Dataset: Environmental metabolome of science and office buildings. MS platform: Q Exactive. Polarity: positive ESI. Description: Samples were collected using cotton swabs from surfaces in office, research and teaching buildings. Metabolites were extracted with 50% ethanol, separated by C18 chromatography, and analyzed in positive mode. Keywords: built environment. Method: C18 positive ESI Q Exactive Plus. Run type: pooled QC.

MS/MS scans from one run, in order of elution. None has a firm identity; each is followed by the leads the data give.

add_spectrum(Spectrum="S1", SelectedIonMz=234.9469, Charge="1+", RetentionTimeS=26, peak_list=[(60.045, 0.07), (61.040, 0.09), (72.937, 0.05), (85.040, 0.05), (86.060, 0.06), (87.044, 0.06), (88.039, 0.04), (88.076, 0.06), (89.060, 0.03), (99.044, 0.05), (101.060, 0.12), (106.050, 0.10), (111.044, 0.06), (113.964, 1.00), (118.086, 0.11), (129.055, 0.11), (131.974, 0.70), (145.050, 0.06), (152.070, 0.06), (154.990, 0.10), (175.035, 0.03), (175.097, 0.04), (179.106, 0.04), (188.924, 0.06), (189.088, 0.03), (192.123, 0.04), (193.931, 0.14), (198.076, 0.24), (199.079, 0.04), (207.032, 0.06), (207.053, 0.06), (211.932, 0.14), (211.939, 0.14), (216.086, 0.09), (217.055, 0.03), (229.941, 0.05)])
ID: Reads as inorganic or metal-containing ion. This scan alone may not settle the call.

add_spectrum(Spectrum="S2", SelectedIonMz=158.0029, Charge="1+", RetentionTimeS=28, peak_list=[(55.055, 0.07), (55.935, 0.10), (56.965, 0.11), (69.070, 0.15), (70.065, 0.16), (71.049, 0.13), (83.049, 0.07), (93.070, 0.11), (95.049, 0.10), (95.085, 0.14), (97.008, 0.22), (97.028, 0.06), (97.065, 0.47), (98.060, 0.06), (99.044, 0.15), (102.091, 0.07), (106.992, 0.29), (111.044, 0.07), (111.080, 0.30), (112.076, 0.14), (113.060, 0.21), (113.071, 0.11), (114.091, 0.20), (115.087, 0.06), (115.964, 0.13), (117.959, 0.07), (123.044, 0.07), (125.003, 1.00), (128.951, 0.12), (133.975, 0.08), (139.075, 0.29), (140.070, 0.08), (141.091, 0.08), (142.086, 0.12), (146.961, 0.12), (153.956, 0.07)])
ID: By mass alone: 97.028 C5H5O2+. Formula: undetermined. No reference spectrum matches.

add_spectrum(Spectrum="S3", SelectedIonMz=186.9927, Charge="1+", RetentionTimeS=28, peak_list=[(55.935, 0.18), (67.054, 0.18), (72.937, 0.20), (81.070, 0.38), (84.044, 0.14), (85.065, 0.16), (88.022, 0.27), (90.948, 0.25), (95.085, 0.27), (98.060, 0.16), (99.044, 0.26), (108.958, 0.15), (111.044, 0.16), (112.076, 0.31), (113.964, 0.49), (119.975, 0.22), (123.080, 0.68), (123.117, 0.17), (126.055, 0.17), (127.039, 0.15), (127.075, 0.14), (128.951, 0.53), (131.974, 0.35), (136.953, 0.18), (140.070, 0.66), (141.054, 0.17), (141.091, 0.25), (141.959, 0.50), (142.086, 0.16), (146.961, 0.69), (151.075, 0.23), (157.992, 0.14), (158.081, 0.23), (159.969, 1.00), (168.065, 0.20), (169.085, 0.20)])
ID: Reads as inorganic or metal-containing ion.

add_spectrum(Spectrum="S4", SelectedIonMz=194.1178, Charge="1+", RetentionTimeS=28, peak_list=[(58.065, 0.10, "C3H8N+"), (87.044, 0.04, "C4H7O2+"), (88.039, 0.02, "C3H6NO2+"), (89.060, 0.32), (93.070, 0.02, "C7H9+"), (95.049, 0.02, "C6H7O+ (C5H9NO lost)"), (107.049, 0.03, "C7H7O+ (C4H9NO lost)"), (107.070, 0.03), (107.086, 0.02, "C8H11+ (C3H5NO2 lost)"), (108.081, 0.04, "C7H10N+ (C4H6O2 lost)"), (111.968, 0.02), (125.060, 0.02, "C7H9O2+ (C4H7N lost)"), (129.979, 0.02), (133.065, 0.02, "C9H9O+ (C2H7NO lost)"), (133.086, 0.09), (135.044, 0.27, "C8H7O2+ (C3H9N lost)"), (135.080, 0.02, "C9H11O+ (C2H5NO lost)"), (135.117, 0.02, "C10H15+ (CHNO2 lost)"), (138.066, 0.07), (140.987, 0.02), (141.970, 0.02), (149.059, 0.02, "C9H9O2+ (C2H7N lost)"), (151.096, 0.02), (152.070, 0.02, "C8H10NO2+ (C3H6 lost)"), (153.055, 0.04), (161.060, 0.02), (163.039, 0.03), (167.070, 0.02), (169.018, 0.03), (170.017, 0.03), (170.973, 0.07), (171.034, 0.05), (172.033, 0.03), (176.972, 0.02), (177.054, 0.02), (194.117, 1.00, "C11H16NO2+ precursor")])
ID: Likely formula C11H15NO2 ([M+H]+, ion C11H16NO2+).

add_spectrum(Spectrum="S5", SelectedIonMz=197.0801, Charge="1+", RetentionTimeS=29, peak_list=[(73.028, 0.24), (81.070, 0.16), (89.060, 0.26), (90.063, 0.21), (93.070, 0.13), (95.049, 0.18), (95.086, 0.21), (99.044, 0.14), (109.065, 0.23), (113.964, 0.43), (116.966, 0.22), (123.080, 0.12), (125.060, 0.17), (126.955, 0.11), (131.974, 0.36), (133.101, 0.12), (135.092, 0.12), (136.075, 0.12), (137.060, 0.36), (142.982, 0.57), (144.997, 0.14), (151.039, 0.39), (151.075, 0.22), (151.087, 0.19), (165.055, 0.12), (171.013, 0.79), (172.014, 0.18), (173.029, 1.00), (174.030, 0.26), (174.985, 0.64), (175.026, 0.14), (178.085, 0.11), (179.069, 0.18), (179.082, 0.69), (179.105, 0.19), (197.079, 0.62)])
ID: Neutral losses: H2O to 179.069, CH2O2 to 151.075, C2H6O to 151.039, C2H4O2 to 137.060. By mass alone: 151.087 C8H11N2O+, 137.060 C8H9O2+, 136.075 C8H10NO+, 125.060 C7H9O2+, 123.080 C8H11O+, 109.065 C7H9O+, 99.044 C5H7O2+, 95.086 C7H11+, 95.049 C6H7O+, 93.070 C7H9+, 89.060 C4H9O2+, 81.070 C6H9+, 73.028 C3H5O2+. Possible markers: 89.060 (polyethylene glycol unit). Formula: undetermined. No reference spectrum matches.

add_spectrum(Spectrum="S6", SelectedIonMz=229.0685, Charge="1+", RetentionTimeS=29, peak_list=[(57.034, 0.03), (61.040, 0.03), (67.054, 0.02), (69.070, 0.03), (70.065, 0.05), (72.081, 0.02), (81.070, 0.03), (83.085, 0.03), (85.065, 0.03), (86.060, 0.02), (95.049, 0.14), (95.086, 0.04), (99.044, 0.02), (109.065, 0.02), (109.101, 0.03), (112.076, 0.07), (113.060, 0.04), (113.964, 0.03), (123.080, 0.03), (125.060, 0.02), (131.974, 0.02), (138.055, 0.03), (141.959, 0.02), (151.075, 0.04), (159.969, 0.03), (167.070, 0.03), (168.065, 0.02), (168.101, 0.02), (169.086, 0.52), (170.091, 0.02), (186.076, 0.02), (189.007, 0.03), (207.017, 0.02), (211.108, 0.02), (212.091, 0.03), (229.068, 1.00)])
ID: By mass alone: 113.060 C6H9O2+, 85.065 C5H9O+, 70.065 C4H8N+, 69.070 C5H9+, 57.034 C3H5O+. Formula: undetermined. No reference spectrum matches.

add_spectrum(Spectrum="S7", SelectedIonMz=254.1597, Charge="1+", RetentionTimeS=30, peak_list=[(55.054, 0.11, "C4H7+"), (57.070, 0.19, "C4H9+"), (60.045, 0.13, "C2H6NO+"), (69.070, 0.25, "C5H9+"), (70.065, 0.12, "C4H8N+"), (71.086, 0.15, "C5H11+"), (81.070, 0.28, "C6H9+"), (83.085, 0.20, "C6H11+"), (85.065, 0.12, "C5H9O+"), (87.044, 0.47, "C4H7O2+"), (89.060, 0.19, "C4H9O2+"), (93.070, 0.16, "C7H9+"), (95.049, 0.17, "C6H7O+"), (95.085, 0.40, "C7H11+"), (97.065, 0.22, "C6H9O+"), (97.101, 0.13, "C7H13+"), (99.044, 0.19, "C5H7O2+"), (103.039, 0.25, "C4H7O3+"), (106.050, 0.18, "C3H8NO3+"), (107.085, 0.15, "C8H11+"), (109.065, 0.15, "C7H9O+"), (109.101, 0.21, "C8H13+"), (111.080, 0.11, "C7H11O+"), (121.101, 0.11, "C9H13+"), (135.117, 0.12), (139.050, 0.18), (149.023, 0.13), (162.091, 0.14), (163.097, 0.58, "C7H15O4+ (C3H9NO2 lost)"), (191.091, 0.22, "C8H15O5+ (C2H9NO lost)"), (195.063, 0.13), (196.097, 0.11), (196.133, 0.20), (208.097, 0.14), (209.102, 1.00, "C8H17O6+ (C2H7N lost)"), (235.107, 0.11)])
ID: Tentative composition C10H24NO6+.

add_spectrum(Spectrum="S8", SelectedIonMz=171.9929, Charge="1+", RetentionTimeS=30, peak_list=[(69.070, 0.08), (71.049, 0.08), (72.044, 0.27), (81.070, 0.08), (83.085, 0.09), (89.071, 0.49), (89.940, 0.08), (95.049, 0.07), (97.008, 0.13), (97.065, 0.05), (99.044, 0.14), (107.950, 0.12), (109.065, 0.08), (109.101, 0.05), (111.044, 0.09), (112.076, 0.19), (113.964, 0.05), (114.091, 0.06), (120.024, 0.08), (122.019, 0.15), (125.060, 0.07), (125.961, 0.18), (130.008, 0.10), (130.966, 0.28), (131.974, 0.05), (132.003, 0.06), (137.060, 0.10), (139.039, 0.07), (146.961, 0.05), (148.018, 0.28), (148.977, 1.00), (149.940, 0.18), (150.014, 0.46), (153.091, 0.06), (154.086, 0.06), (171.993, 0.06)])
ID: Reads as inorganic or metal-containing ion. This scan alone may not settle the call.
